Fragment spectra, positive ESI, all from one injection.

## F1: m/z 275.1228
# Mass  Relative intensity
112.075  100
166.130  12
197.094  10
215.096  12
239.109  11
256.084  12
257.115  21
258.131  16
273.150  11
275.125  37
Likely formula C11H18N2O6 ([M+H]+, ion C11H19N2O6+). Likely class: Carboxylic acids and derivatives. This scan alone may not settle the call. Confidence 0.85. Retention 68 s.
Fragment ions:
- 112.075 C6H10NO+ loss of C5H9NO5
- 275.125 C11H19N2O6+ (precursor)
Structure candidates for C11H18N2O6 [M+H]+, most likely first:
- CC(=O)NCCCC(NC(=O)CCC(=O)O)C(=O)O (in silico) 13%
- CC(=O)NC(CCCNC(=O)CCC(=O)O)C(=O)O (in silico) 4%
- none of these 83%

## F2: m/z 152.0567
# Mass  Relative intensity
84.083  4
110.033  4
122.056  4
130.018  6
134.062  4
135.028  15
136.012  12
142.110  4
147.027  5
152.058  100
Ion formula probably C5H6N5O+. This scan alone may not settle the call. Retention 72 s.

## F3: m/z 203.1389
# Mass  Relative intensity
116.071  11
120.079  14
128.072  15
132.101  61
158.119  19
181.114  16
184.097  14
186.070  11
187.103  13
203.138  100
Likely formula C9H18N2O3 ([M+H]+, ion C9H19N2O3+). Retention 74 s.

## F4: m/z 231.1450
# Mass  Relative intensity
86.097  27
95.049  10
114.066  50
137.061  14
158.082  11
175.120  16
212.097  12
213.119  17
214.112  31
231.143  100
Ion formula probably C9H19N4O3+. This spectrum alone may not be enough to confirm it. Retention 75 s.

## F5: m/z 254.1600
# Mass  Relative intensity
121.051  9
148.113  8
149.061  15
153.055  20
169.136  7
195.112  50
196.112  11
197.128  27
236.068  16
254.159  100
Likely formula C11H19N5O2 ([M+H]+, ion C11H20N5O2+). This scan alone may not settle the call. Confidence 0.89. Retention 75 s.
Fragment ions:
- 121.051 C5H5N4+ loss of C6H15NO2
- 195.112 C10H15N2O2+ loss of CH5N3
- 197.128 C10H17N2O2+ loss of CH3N3
- 254.159 C11H20N5O2+ (precursor)
Structure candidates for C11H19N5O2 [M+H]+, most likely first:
- Verpacamide A, NC(N)=NCCCC1NC(=O)C2CCCN2C1=O 41%
- none of these 59%

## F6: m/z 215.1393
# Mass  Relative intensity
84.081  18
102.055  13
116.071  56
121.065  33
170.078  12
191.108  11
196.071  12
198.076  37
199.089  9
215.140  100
Likely formula C10H18N2O3 ([M+H]+, ion C10H19N2O3+). Confidence 0.81. Retention 76 s.
Fragment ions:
- 84.081 C5H10N+ loss of C5H9NO3
- 102.055 C4H8NO2+ loss of C6H11NO
- 116.071 C5H10NO2+ loss of C5H9NO
- 121.065 C8H9O+ loss of C2H10N2O2
- 215.140 C10H19N2O3+ (precursor)

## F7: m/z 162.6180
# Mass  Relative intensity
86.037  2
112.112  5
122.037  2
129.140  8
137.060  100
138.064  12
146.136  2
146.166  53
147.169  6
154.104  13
Formula: undetermined. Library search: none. Retention 76 s.

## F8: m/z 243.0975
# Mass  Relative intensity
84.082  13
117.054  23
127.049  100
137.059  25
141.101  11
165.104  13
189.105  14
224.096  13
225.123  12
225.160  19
Likely formula C10H14N2O5 ([M+H]+, ion C10H15N2O5+). Confidence 0.89. Retention 78 s.
Fragment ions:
- 84.082 C5H10N+ loss of C5H5NO5
- 117.054 C5H9O3+ loss of C5H6N2O2
- 127.049 C5H7N2O2+ loss of C5H8O3
- 137.059 C8H9O2+ loss of C2H6N2O3
- 141.101 C7H13N2O+ loss of C3H2O4
Structure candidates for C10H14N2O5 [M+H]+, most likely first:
- Thymidine, Cc1cn(C2CC(O)C(CO)O2)c(=O)[nH]c1=O 20%
- Cc1cn(C2OCC(CO)C2O)c(=O)[nH]c1=O 3%
- none of these 77%

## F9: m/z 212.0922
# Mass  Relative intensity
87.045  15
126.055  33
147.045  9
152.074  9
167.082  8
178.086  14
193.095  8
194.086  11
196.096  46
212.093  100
Likely formula C10H13NO4 ([M+H]+, ion C10H14NO4+). Retention 78 s.

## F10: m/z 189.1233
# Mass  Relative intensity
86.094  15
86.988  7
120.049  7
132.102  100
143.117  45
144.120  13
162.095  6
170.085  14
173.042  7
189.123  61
Tentatively Gly-Leu, CC(C)CC(NC(=O)CN)C(=O)O or a related isomer (C8H16N2O3, [M+H]+). Confidence 0.57. Retention 78 s.
Fragment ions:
- 132.102 C6H14NO2+ loss of C2H3NO
- 143.117 C7H15N2O+ loss of CH2O2
- 189.123 C8H17N2O3+ (precursor)
Structure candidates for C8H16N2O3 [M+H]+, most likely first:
- Gly-Leu, CC(C)CC(NC(=O)CN)C(=O)O 57%
- H-Gly-NLE-OH, CCCCC(NC(=O)CN)C(=O)O 6%
- Gly-Ile, CCC(C)C(NC(=O)CN)C(=O)O 4%
- none of these 33%

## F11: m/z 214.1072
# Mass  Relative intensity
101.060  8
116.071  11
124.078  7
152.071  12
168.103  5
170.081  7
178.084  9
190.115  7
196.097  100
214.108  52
Likely formula C10H15NO4 ([M+H]+, ion C10H16NO4+). Confidence 0.82. Retention 79 s.
Fragment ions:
- 101.060 C5H9O2+ loss of C5H7NO2
- 116.071 C5H10NO2+ loss of C5H6O2
- 152.071 C8H10NO2+ loss of C2H6O2
- 168.103 C9H14NO2+ loss of CH2O2
- 170.081 C8H12NO3+ loss of C2H4O
- 196.097 C10H14NO3+ loss of H2O
- 214.108 C10H16NO4+ (precursor)

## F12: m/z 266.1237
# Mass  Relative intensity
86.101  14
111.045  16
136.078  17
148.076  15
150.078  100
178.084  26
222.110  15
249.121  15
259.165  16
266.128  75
Formula: undetermined. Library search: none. Retention 80 s.

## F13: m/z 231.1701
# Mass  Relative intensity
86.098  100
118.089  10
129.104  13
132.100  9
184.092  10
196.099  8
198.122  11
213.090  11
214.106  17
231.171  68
Likely formula C11H22N2O3 ([M+H]+, ion C11H23N2O3+). Confidence 0.87. Retention 80 s.
Fragment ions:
- 86.098 C5H12N+ loss of C6H11NO3
- 231.171 C11H23N2O3+ (precursor)

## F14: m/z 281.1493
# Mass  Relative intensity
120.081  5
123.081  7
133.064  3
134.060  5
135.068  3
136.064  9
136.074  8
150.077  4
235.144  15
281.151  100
Likely formula C14H20N2O4 ([M+H]+, ion C14H21N2O4+). This scan alone may not settle the call. Confidence 0.73. Retention 80 s.
Fragment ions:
- 120.081 C8H10N+ loss of C6H11NO4
- 123.081 C8H11O+ loss of C6H10N2O3
- 133.064 C9H9O+ loss of C5H12N2O3
- 134.060 C8H8NO+ loss of C6H13NO3
- 135.068 C8H9NO+•
- 136.064 C7H8N2O+•
- 150.077 C5H12NO4+ loss of C9H9N
- 235.144 C13H19N2O2+ loss of CH2O2
- 281.151 C14H21N2O4+ (precursor)

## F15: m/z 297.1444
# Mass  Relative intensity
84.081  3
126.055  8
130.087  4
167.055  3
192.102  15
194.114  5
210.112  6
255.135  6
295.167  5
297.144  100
Ion formula probably C14H21N2O5+. Confidence 0.70. Retention 81 s.
Fragment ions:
- 84.081 C5H10N+
- 126.055 C6H8NO2+ loss of C8H13NO3
- 130.087 C6H12NO2+ loss of C8H9NO3
- 192.102 C11H14NO2+ loss of C3H7NO3
- 210.112 C11H16NO3+ loss of C3H5NO2
- 255.135 C12H19N2O4+ loss of C2H2O
- 297.144 C14H21N2O5+ (precursor)

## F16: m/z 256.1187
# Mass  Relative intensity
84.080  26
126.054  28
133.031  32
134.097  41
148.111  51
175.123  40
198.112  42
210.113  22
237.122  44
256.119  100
Ion formula probably C12H18NO5+. Retention 81 s.

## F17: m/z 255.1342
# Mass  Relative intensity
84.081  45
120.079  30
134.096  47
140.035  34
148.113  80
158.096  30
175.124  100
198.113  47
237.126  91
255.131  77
Small ions: 134.096 C9H12N+, 84.081 C5H10N+. Formula: undetermined. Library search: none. Retention 83 s.

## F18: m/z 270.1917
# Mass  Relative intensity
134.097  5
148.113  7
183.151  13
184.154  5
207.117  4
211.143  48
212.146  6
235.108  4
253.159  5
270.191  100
Ion formula probably C12H24N5O2+. This scan alone may not settle the call. Confidence 0.72. Retention 83 s.
Fragment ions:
- 134.097 C9H12N+ loss of C3H12N4O2
- 148.113 C10H14N+ loss of C2H10N4O2
- 211.143 C11H19N2O2+ loss of CH5N3
- 270.191 C12H24N5O2+ (precursor)
Structure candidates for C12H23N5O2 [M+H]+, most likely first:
- cyclo(L-Leu-Arg), CC(C)CC1NC(=O)C(CCCNC(=N)N)NC1=O 24%
- CCC(C)C1NC(=O)C(CCCNC(=N)N)NC1=O (in silico) 3%
- none of these 73%

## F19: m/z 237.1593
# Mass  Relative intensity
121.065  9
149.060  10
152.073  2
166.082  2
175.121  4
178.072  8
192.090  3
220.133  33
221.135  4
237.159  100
Likely formula C13H20N2O2 ([M+H]+, ion C13H21N2O2+). Confidence 0.84. Retention 84 s.
Fragment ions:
- 121.065 C8H9O+ loss of C5H12N2O
- 149.060 C9H9O2+ loss of C4H12N2
- 220.133 C13H18NO2+ loss of NH3
- 237.159 C13H21N2O2+ (precursor)

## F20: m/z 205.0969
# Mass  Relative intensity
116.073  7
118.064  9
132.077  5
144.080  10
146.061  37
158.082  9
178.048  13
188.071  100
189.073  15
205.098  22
[M+H]+ of C11H12N2O2, probably 2-(1H-indol-3-ylmethylamino)acetic acid, O=C(O)CNCc1c[nH]c2ccccc12. This scan alone may not settle the call. Confidence 0.74. Retention 86 s.
Fragment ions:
- 118.064 C8H8N+ from *c1c[nH]c2ccccc12
- 144.080 C10H10N+ loss of CH3NO2
- 146.061 C9H8NO+ loss of C2H5NO
- 188.071 C11H10NO2+ loss of NH3
- 205.098 C11H13N2O2+ (precursor)
Structure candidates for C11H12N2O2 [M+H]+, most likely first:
- 2-(1H-indol-3-ylmethylamino)acetic acid, O=C(O)CNCc1c[nH]c2ccccc12 74%
- Tryptophan, NC(Cc1c[nH]c2ccccc12)C(=O)O 10%
- none of these 16%

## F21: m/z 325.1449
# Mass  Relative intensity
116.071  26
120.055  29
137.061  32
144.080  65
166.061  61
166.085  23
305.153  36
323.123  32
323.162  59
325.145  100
Small ions: 137.061 C8H9O2+, 116.071 C5H10NO2+. Formula: undetermined. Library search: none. Retention 88 s.

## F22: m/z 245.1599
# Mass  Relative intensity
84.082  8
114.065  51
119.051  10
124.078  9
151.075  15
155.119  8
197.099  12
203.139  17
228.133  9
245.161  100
Ion formula probably C10H21N4O3+. This scan alone may not settle the call. Confidence 0.75. Retention 89 s.
Fragment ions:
- 114.065 C4H8N3O+ loss of C6H13NO2
- 203.139 C9H19N2O3+ loss of CH2N2
- 228.133 C10H18N3O3+ loss of NH3
- 245.161 C10H21N4O3+ (precursor)

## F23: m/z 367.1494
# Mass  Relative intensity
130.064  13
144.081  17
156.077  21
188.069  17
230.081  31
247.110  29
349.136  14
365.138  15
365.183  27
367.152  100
[M+H]+ of C17H22N2O7; probably 1-beta-D-Glucopyranosyl-L-tryptophan, NC(Cc1cn(C2OC(CO)C(O)C(O)C2O)c2ccccc12)C(=O)O or a near isomer. This scan alone may not settle the call. Confidence 0.73. Retention 90 s.
Fragment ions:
- 130.064 C9H8N+
- 144.081 C10H10N+
- 188.069 C11H10NO2+ loss of C6H13NO5
- 230.081 C13H12NO3+ loss of C4H11NO4
- 247.110 C13H15N2O3+ loss of C4H8O4
- 367.152 C17H23N2O7+ (precursor)
Structure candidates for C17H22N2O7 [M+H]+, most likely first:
- 1-beta-D-Glucopyranosyl-L-tryptophan, NC(Cc1cn(C2OC(CO)C(O)C(O)C2O)c2ccccc12)C(=O)O 41%
- NC(Cc1c[nH]c2ccccc12)C(=O)OC1C(O)OC(CO)C(O)C1O 5%
- NC(Cc1c[nH]c2ccccc12)C(=O)OCC1OC(O)C(O)C(O)C1O 4%
- Tryptophan 2-C-mannoside, NC(Cc1c(C2OC(CO)C(O)C(O)C2O)[nH]c2ccccc12)C(=O)O 3%
- none of these 47%

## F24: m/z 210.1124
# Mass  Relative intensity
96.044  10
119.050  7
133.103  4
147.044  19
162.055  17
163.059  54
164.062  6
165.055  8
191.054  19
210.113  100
Likely formula C11H15NO3 ([M+H]+, ion C11H16NO3+). Retention 93 s.

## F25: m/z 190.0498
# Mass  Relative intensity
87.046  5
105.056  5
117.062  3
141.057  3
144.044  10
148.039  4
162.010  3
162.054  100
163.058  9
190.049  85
Likely formula C10H7NO3 ([M+H]+, ion C10H8NO3+). This scan alone may not settle the call. Confidence 0.88. Retention 93 s.
Fragment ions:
- 144.044 C9H6NO+ loss of CH2O2
- 162.054 C9H8NO2+ loss of CO
- 190.049 C10H8NO3+ (precursor)

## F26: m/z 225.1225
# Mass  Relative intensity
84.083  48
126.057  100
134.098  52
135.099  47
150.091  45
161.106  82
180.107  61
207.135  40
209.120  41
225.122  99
Ion formula C11H17N2O3+; adduct and structure open. This scan alone may not settle the call. Some main peaks are unassigned, so the spectrum may be mixed. Retention 93 s.

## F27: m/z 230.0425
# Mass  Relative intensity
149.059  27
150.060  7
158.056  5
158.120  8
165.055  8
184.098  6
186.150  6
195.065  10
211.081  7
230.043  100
Ion formula probably C10H9NNaO4+. This ion alone may not settle the call. Retention 96 s.

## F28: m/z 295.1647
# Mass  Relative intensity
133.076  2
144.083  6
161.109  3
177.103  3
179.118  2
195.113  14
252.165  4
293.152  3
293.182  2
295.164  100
Tentatively H-Tyr-Leu-OH, CC(C)CC(NC(=O)C(N)Cc1ccc(O)cc1)C(=O)O or a related isomer (C15H22N2O4, [M+H]+). This scan alone may not settle the call. Confidence 0.66. Retention 97 s.
Fragment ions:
- 133.076 C8H9N2+ loss of C7H14O4
- 177.103 C10H13N2O+ loss of C5H10O3
- 179.118 C10H15N2O+ loss of C5H8O3
- 195.113 C10H15N2O2+ loss of C5H8O2
- 295.164 C15H23N2O4+ (precursor)
Structure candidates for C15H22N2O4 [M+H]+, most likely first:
- H-Tyr-Leu-OH, CC(C)CC(NC(=O)C(N)Cc1ccc(O)cc1)C(=O)O 11%
- H-Tyr-Ile-OH, CCC(C)C(NC(=O)C(N)Cc1ccc(O)cc1)C(=O)O 6%
- CCCCC(NC(=O)C(N)Cc1ccc(O)cc1)C(=O)O 6%
- none of these 77%

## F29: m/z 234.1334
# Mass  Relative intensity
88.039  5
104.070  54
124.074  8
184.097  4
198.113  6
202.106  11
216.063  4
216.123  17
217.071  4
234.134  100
Tentatively Methyl pantothenate, COC(=O)CCNC(=O)C(O)C(C)(C)CO (C10H19NO5, [M+H]+). Confidence 0.58. Retention 98 s.
Fragment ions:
- 88.039 C3H6NO2+ loss of C7H14O3
- 104.070 C4H10NO2+ loss of C6H10O3
- 124.074 C7H10NO+ loss of C3H10O4
- 184.097 C9H14NO3+ loss of CH6O2
- 198.113 C10H16NO3+ loss of 2 H2O
- 202.106 C9H16NO4+ loss of CH4O
- 216.123 C10H18NO4+ loss of H2O
- 234.134 C10H20NO5+ (precursor)
Structure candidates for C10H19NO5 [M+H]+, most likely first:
- Methyl pantothenate, COC(=O)CCNC(=O)C(O)C(C)(C)CO 58%
- none of these 42%

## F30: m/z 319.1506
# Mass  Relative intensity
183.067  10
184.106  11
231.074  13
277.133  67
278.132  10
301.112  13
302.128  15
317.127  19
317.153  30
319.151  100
Ion formula probably C14H19N6O3+. This scan alone may not settle the call. Retention 98 s.

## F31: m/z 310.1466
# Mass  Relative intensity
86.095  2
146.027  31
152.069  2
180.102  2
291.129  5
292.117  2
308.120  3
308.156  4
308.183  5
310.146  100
Small ions: 86.095 C5H12N+. Tentative formulas, best first: C16H24NO3S+ (51% of fragment height). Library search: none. Retention 99 s.

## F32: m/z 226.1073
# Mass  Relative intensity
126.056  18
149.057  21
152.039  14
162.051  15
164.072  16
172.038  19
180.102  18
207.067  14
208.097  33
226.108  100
Likely formula C11H15NO4 ([M+H]+, ion C11H16NO4+). Retention 100 s.

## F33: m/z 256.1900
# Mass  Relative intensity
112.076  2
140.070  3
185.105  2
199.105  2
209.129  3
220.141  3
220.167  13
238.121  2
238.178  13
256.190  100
Ion formula probably C14H26NO3+. Retention 101 s.

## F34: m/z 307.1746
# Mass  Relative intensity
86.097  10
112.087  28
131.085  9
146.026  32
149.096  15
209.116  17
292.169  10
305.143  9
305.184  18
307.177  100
Small ions: 86.097 C5H12N+. Formula: undetermined. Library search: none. Retention 102 s.

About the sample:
Organism: Mus musculus
Instrument: maXis
Preparation in this study: Tissue and biofluid extracts analysed by LC-MS/MS on a Bruker maXis qTOF; dilution series and pooled mixes included as quality controls.
Material: cecum
Treatment: poly I:C, Streptococcus
Title: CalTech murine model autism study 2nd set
